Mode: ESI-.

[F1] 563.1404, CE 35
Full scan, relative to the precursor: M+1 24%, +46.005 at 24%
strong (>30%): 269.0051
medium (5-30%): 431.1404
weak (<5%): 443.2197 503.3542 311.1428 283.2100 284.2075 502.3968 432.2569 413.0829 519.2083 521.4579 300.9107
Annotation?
Best ion formula, uncertain: C26H27O14-. This scan alone may not settle the call. Much of the strong signal is not assigned to this ion. Elutes at 3217 s.

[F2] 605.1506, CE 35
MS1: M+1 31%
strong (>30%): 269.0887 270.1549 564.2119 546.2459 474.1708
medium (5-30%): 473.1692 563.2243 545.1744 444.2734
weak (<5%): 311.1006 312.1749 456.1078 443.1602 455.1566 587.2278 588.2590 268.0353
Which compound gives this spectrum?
Best ion formula, uncertain: C28H29O15-. This scan alone may not settle the call. Much of the strong signal is not assigned to this ion. Elutes at 3225 s.

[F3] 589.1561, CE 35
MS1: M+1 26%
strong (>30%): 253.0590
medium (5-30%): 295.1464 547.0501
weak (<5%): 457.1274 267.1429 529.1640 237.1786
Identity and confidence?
Candidate ion formulas, none certain: C36H24F3N2OS- (score 0.23, explains 85%). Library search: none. Elutes at 3226 s.

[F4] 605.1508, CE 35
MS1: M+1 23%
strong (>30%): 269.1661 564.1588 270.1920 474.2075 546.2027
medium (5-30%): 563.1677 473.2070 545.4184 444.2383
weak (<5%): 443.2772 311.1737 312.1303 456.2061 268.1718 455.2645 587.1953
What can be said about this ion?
Best ion formula, uncertain: C28H29O15-. This scan alone may not settle the call. Much of the strong signal is not assigned to this ion. Elutes at 3229 s.

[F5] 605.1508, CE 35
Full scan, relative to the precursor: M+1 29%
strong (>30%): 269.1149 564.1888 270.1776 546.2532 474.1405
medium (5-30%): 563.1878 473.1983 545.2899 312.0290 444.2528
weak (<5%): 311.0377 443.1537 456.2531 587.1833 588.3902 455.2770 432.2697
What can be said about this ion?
Best ion formula, uncertain: C28H29O15-. This scan alone may not settle the call. Much of the strong signal is not assigned to this ion. Elutes at 3231 s.

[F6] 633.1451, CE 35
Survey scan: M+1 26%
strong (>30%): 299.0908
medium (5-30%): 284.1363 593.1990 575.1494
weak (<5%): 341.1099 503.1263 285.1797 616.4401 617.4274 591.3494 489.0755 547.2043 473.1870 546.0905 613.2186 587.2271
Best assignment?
Candidate ion formulas, none certain: C23H30N4O15P- (score 0.17, explains 66%). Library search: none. Elutes at 3233 s.

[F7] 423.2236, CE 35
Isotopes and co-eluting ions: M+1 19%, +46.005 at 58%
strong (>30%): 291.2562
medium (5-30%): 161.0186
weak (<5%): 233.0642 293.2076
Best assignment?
Best ion formula, uncertain: C19H35O10-. Another ion of the same compound would help confirm this. Elutes at 3234 s.

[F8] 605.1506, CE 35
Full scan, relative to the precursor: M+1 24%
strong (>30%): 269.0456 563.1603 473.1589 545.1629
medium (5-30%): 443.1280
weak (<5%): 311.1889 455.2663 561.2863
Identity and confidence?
Best ion formula, uncertain: C28H29O15-. This scan alone may not settle the call. Elutes at 3235 s.

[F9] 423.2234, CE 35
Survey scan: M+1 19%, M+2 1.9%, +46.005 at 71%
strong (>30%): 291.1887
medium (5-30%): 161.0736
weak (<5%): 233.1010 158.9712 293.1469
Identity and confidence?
Best ion formula, uncertain: C19H35O10-. Another ion of the same compound would help confirm this. Much of the strong signal is not assigned to this ion. Elutes at 3235 s.

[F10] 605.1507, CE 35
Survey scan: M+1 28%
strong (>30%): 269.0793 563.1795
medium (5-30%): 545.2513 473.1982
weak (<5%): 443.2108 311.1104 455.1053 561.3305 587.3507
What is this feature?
Best ion formula, uncertain: C28H29O15-. This scan alone may not settle the call. Much of the strong signal is not assigned to this ion. Elutes at 3238 s.

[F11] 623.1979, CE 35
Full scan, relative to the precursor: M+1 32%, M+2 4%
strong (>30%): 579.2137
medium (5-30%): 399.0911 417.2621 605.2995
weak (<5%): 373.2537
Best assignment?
Composition C29H35O15-; not identified further. This scan alone may not settle the call. Elutes at 3242 s.

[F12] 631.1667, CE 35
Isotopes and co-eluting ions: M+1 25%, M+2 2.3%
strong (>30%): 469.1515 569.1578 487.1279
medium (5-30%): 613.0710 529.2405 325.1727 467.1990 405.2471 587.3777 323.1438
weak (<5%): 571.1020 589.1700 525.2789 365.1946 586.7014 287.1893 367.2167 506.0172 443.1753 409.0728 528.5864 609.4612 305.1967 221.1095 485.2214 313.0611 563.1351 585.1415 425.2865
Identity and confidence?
Best ion formula, uncertain: C30H31O15-. This scan alone may not settle the call. Elutes at 3243 s.

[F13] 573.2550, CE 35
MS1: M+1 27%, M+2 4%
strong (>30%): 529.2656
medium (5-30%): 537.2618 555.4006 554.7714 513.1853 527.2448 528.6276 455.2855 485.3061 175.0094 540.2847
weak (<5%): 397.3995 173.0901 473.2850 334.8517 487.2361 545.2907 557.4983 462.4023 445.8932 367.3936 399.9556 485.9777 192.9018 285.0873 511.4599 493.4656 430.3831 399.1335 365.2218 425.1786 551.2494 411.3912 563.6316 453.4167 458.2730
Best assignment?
Best ion formula, uncertain: C27H41O13-. Elutes at 3243 s.

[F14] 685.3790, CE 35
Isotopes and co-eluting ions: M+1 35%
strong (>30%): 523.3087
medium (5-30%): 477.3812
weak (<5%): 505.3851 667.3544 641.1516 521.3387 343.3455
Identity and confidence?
Candidate ion formulas, none certain: C29H58N4O12P- (score 0.22, explains 86%). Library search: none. Elutes at 3244 s.

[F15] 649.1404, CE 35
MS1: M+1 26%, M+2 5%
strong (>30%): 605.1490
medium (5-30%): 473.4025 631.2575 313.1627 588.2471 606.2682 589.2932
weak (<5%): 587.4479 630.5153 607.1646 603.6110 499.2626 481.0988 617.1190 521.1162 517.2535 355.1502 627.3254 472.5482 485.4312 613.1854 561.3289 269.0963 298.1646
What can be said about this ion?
Losses from the precursor: CO2 to 605.1490. Candidate ion formulas, none certain: C29H29O17- (score 0.39, explains 29%). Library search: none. Elutes at 3247 s.

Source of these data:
Listed for the study as a whole: Petroselinum crispum, blank sample
Acquired on: LTQ-FT (Thermo Fisher Scientific)
This injection: organism: Petroselinum crispum; tissue: shoot; cultivar: Paramount; treatment: greenhouse grown
Project: LC-MS analysis of parsley
